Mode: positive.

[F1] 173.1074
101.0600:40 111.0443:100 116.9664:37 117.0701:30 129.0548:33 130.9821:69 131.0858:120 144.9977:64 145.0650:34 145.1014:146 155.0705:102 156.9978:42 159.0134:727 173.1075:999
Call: Small ions: 145.1014 C11H13+, 131.0858 C10H11+. No formula scored well. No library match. Retention time: 16.4 min.

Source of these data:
Mass spectrometer: Q Exactive HF
Study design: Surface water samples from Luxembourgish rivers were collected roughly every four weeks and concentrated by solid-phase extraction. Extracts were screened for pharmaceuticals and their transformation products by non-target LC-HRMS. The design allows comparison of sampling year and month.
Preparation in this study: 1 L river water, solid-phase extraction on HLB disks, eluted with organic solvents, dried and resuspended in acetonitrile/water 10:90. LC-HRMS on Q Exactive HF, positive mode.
This injection: extract: solid-phase extraction (HLB disk), acetonitrile/water 10:90; setting: river, Luxembourg monitoring; method: LC-HRMS Q Exactive HF, positive mode; material: river surface water
Data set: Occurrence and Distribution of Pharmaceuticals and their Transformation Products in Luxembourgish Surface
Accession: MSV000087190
